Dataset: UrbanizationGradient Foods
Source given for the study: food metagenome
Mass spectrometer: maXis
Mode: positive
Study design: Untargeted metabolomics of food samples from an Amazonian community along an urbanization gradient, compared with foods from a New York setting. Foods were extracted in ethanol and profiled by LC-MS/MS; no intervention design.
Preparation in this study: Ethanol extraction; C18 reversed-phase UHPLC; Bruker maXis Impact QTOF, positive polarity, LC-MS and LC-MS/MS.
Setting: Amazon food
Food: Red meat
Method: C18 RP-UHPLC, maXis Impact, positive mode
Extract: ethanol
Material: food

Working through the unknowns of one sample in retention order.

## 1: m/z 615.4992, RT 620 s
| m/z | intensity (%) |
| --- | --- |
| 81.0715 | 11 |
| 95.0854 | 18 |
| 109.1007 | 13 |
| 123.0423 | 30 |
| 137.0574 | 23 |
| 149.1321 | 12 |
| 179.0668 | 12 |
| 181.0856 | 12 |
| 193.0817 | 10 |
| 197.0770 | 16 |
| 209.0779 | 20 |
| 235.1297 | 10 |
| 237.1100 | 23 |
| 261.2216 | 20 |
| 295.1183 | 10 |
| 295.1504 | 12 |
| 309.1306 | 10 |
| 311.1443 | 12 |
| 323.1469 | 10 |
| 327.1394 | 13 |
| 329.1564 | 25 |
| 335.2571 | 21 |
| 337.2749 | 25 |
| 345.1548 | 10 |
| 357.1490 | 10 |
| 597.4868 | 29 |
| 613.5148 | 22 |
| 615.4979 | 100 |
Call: Ion formula C39H67O5+; adduct and structure open.

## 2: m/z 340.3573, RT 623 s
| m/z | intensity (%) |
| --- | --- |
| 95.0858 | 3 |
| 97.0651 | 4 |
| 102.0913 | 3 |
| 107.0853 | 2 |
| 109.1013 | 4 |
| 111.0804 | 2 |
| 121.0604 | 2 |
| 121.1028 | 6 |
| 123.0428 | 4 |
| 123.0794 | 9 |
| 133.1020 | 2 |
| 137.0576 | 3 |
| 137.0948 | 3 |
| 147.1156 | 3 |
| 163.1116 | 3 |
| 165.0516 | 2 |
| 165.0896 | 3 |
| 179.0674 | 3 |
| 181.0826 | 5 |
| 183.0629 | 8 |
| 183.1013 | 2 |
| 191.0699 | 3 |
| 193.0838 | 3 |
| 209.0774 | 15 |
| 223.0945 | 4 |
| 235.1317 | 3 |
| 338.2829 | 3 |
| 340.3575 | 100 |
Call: Fragments with one fitting formula: 111.0804 C7H11O+, 109.1013 C8H13+, 107.0853 C8H11+, 102.0913 C5H12NO+, 97.0651 C6H9O+, 95.0858 C7H11+.

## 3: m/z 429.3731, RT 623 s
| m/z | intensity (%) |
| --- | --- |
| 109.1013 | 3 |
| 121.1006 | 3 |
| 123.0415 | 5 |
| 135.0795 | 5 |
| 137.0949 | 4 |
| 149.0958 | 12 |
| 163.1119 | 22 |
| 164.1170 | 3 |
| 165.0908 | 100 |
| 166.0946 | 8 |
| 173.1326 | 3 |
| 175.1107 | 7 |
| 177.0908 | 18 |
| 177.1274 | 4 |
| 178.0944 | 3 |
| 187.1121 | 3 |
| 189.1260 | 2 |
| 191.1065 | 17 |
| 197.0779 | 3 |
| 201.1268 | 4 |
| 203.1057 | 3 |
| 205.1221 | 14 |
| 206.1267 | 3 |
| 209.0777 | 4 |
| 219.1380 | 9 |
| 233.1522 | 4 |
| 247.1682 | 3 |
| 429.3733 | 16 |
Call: C29H49O2+; most likely C29H48O2 as [M+H]+. No structure assigned.
Peak formulas, by exact mass: 135.0795 C9H11O+; 137.0949 C9H13O+; 149.0958 C10H13O+; 163.1119 C11H15O+; 165.0908 C10H13O2+; 175.1107 C12H15O+; 177.0908 C11H13O2+; 177.1274 C12H17O+; 191.1065 C12H15O2+; 205.1221 C13H17O2+; 219.1380 C14H19O2+; 233.1522 C15H21O2+; 429.3733 C29H49O2+ precursor
Candidates for C29H48O2 [M+H]+, with the chance of each: C=C(C)CCCC(C)CCCC(C)CCCC1(C)CCc2c(C)c(O)c(C)c(C)c2O1 30%; C=C(C)C(CCC(C)CCCC(C)C)CCC1(C)CCc2c(C)c(O)c(C)c(C)c2O1 3%; none of these 67%
